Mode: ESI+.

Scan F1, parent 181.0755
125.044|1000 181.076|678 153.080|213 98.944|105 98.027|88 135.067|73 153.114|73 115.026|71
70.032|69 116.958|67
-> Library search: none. No confident formula. Losses from the precursor: CO to 153.080. Retention 2.3 min.

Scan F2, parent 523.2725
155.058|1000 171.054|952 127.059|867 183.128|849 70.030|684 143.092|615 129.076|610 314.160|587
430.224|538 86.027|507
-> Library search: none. No confident formula. Fragments with one fitting formula: 143.092 C5H11N4O+. Retention 2.4 min.

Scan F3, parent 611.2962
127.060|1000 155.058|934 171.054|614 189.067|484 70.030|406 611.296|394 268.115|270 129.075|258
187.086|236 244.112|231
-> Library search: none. No confident formula. Retention 2.4 min.

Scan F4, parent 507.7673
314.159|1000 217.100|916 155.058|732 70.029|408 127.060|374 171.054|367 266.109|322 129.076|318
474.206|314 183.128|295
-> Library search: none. No confident formula. Retention 2.5 min.

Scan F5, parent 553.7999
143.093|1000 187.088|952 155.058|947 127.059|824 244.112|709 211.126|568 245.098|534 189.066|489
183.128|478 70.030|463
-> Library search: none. No confident formula. Fragments with one fitting formula: 143.093 C5H11N4O+. Retention 2.7 min.

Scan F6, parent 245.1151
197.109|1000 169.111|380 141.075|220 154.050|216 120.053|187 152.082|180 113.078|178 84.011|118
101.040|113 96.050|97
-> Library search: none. No confident formula. Losses from the precursor: C3H9NO2 to 154.050. Fragments with one fitting formula: 152.082 C7H10N3O+. Retention 3.0 min.

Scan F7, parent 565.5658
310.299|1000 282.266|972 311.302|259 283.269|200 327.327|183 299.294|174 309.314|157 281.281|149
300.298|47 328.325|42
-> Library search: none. Tentative formulas, best first: C36H73N2O2+ 0.51. The first would be C36H72N2O2 as [M+H]+. Under C36H73N2O2+: assigned ions: 309.314 C21H41O+, 299.294 C19H39O2+. Retention 7.6 min.

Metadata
Source: Micrococcus sp.
Mass spectrometer: impact HD
Preparation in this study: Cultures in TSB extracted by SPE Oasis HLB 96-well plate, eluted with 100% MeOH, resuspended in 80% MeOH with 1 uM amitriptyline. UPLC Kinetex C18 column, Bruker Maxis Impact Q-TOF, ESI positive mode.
Setting: human skin isolate
Extract: SPE HLB, 100% MeOH elution
Medium: TSB
Material: culture extract of skin isolate
Dataset: Human Skin Microbiome Isolates
Repository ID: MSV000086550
